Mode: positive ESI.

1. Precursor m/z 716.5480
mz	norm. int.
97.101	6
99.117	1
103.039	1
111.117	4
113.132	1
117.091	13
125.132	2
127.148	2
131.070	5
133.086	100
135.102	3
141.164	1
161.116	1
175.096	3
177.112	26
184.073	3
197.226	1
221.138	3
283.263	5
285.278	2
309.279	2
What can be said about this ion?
Tentatively CCCCCCCCCCCCCCOCCOCCOCCOCCOCCOCCOCCOCCOCCOCCOCCO or a related isomer (C36H74O12, [M+NH4]+). Likely class: Organooxygen compounds. It comes off at 1381 s.
Annotated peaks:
  283.263 C18H35O2+
  177.112 C8H17O4+
  133.086 C6H13O3+
  131.070 C6H11O3+
  117.091 C6H13O2+
  111.117 C8H15+
  97.101 C7H13+
Structure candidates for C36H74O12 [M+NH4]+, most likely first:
  32% CCCCCCCCCCCCCCOCCOCCOCCOCCOCCOCCOCCOCCOCCOCCOCCO
  68% not listed

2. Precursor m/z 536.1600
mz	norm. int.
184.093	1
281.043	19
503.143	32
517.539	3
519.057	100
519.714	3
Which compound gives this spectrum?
Likely siloxane background ion. A better scan would help confirm this. It comes off at 1454 s.

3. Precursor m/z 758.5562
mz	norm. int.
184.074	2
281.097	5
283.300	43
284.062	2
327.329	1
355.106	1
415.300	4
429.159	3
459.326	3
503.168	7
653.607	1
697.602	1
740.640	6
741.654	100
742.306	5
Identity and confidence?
Ion formula C38H80NO13+; adduct and structure open. A better scan would help confirm this. Much of the strong signal is not assigned to this ion. It comes off at 1465 s.

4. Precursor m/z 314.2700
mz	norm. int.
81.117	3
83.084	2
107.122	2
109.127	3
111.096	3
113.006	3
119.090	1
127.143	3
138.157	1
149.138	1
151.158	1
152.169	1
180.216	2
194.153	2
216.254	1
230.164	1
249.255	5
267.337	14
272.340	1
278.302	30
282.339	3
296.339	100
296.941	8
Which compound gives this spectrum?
Best ion formula, uncertain: C18H36NO3+. A better scan would help confirm this. Much of the strong signal is not assigned to this ion. It comes off at 1468 s.

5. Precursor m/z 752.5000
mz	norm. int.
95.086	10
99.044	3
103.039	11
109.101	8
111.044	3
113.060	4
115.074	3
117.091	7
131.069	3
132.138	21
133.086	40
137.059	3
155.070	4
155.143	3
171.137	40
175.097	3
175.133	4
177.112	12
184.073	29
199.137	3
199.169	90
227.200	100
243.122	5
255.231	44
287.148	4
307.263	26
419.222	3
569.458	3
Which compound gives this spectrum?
Low-mass fragments fit 132.138 C7H18NO+, 103.039 C4H7O3+. Formula: undetermined. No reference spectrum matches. It comes off at 1473 s.

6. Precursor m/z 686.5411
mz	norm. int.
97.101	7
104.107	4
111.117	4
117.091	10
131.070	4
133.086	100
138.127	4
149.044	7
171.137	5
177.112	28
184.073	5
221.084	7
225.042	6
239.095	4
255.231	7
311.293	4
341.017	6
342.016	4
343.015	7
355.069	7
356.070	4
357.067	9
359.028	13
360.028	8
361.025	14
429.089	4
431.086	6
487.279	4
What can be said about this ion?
Best ion formula, uncertain: C35H76NO11+. It comes off at 1544 s.
Annotated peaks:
  255.231 C16H31O2+
  177.112 C8H17O4+
  171.137 C10H19O2+
  149.044 C5H9O5+
  133.086 C6H13O3+
  131.070 C6H11O3+
  117.091 C6H13O2+
  97.101 C7H13+
Structure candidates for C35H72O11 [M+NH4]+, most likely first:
  31% CCCCCCCCCCCCCCCOCCOCCOCCOCCOCCOCCOCCOCCOCCOCCO
  69% not listed

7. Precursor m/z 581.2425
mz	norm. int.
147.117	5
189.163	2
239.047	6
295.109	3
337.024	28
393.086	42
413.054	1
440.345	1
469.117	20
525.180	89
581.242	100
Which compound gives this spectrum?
Neutral losses: C4H8 to 525.180. Tentative formulas, best first: C25H41O15+ 0.47. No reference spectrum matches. It comes off at 1549 s.

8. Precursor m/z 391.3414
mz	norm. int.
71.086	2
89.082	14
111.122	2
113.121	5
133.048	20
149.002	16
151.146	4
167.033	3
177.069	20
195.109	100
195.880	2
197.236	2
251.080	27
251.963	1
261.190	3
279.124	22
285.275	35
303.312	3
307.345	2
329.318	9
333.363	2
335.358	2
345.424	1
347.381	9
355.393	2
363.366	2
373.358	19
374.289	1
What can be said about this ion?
Ion formula C22H47O5+; adduct and structure open. A better scan would help confirm this. Much of the strong signal is not assigned to this ion. It comes off at 1554 s.

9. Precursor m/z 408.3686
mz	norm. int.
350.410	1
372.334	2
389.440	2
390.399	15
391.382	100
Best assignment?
Ion formula C22H50NO5+; adduct and structure open. Another ion of the same compound would help confirm this. Much of the strong signal is not assigned to this ion. It comes off at 1555 s.

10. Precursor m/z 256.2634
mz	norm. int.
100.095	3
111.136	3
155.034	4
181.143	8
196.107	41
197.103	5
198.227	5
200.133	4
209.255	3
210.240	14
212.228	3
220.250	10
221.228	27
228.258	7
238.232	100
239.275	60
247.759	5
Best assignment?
Best ion formula, uncertain: C16H34NO+. A better scan would help confirm this. It comes off at 1584 s.

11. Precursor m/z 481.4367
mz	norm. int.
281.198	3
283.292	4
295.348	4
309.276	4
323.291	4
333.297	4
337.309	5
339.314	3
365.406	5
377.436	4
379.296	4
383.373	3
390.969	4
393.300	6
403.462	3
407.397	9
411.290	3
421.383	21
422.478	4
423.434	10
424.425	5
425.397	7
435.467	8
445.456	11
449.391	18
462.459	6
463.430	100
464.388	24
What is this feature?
Neutral losses: H2O to 463.430. Tentative formulas, best first: C29H57N2O3+ 0.79; C34H57O+ 0.20. Top candidate: [M+H]+ of C29H56N2O3. Under C29H57N2O3+: fragments: 463.430 C29H55N2O2+, 425.397 C27H53O3+, 423.434 C27H55N2O+, 421.383 C26H49N2O2+, 407.397 C26H51N2O+, 337.309 C22H41O2+, 323.291 C21H39O2+. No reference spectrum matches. It comes off at 1612 s.

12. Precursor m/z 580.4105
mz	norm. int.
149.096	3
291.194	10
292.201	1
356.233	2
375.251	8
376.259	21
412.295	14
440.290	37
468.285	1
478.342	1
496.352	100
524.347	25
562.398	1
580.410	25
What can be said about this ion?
Best ion formula, uncertain: C35H54N3O4+. It comes off at 1622 s.
Annotated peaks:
  580.410 C35H54N3O4+ precursor
  524.347 C31H46N3O4+ (loss of C4H8)
  440.290 C26H38N3O3+
  412.295 C25H38N3O2+
  375.251 C23H35O4+
  291.194 C18H27O3+

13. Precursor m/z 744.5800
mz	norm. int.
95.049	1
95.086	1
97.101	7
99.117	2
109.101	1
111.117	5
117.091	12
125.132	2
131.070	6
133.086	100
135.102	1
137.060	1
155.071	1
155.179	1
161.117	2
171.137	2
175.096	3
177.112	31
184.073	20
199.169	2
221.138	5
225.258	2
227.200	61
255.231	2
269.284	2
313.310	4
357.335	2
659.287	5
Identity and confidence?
Tentatively CCCCCCCCCCCCCCCCOCCOCCOCCOCCOCCOCCOCCOCCOCCOCCOCCO or a related isomer (C38H78O12, [M+NH4]+). Likely class: Organooxygen compounds. It comes off at 1665 s.
Annotated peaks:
  313.310 C20H41O2+
  227.200 C14H27O2+
  221.138 C10H21O5+
  177.112 C8H17O4+
  133.086 C6H13O3+
  131.070 C6H11O3+
  117.091 C6H13O2+
  111.117 C8H15+
  97.101 C7H13+
Structure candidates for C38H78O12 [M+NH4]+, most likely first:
  30% CCCCCCCCCCCCCCCCOCCOCCOCCOCCOCCOCCOCCOCCOCCOCCOCCO
  70% not listed

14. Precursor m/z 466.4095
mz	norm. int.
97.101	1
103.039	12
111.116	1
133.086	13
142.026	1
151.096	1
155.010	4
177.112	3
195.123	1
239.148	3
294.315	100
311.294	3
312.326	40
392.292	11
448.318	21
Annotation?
Best ion formula, uncertain: C25H56NO6+. It comes off at 1687 s.

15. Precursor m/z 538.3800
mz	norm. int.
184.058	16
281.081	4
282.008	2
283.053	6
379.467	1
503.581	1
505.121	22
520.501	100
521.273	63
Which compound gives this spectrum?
Ion formula C27H57NO7P+; adduct and structure open. A better scan would help confirm this. Much of the strong signal is not assigned to this ion. It comes off at 1694 s.

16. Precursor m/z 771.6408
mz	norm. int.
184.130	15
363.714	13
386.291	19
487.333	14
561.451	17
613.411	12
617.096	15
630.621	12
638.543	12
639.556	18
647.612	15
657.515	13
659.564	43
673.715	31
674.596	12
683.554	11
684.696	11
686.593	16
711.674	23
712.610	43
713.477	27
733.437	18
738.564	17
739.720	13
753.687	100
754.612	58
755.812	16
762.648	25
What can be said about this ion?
Neutral losses: NH3 to 754.612, C2H8NO4P to 630.621. Formula: undetermined. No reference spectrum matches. It comes off at 1718 s.

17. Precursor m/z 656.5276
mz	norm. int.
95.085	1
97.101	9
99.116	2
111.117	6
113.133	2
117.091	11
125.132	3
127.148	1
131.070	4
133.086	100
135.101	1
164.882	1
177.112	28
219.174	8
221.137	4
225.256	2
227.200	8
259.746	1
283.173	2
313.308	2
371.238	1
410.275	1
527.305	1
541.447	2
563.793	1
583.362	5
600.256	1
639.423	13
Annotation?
Tentatively CCCCCCCCCCCCCCCCOCCOCCOCCOCCOCCOCCOCCOCCOCCO or a related isomer (C34H70O10, [M+NH4]+). Likely class: Organooxygen compounds. It comes off at 1730 s.
Annotated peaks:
  227.200 C14H27O2+
  219.174 C15H23O+
  117.091 C6H13O2+
  111.117 C8H15+
  97.101 C7H13+
Structure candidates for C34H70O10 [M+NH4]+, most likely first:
  36% CCCCCCCCCCCCCCCCOCCOCCOCCOCCOCCOCCOCCOCCOCCO
  64% not listed

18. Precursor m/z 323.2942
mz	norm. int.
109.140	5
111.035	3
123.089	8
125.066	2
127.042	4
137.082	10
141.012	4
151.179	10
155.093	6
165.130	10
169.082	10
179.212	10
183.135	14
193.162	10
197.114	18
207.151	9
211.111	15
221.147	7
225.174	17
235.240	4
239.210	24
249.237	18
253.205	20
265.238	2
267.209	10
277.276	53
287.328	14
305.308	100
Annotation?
Ion formula C21H39O2+; adduct and structure open. A better scan would help confirm this. Much of the strong signal is not assigned to this ion. It comes off at 1766 s.

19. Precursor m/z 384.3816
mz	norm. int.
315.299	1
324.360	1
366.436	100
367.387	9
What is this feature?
Best ion formula, uncertain: C24H50NO2+. A better scan would help confirm this. Much of the strong signal is not assigned to this ion. It comes off at 1853 s.

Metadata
Species: Homo sapiens
Acquired on: LTQ Orbitrap Velos
Preparation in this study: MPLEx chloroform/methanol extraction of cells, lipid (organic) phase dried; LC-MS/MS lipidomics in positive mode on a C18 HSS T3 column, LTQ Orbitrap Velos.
Sample: material: primary lung fibroblasts; treatment: icMERS-CoV infection; time: 24 h; method: lipidomics LC-MS/MS, HSST3 column, positive mode
Dataset: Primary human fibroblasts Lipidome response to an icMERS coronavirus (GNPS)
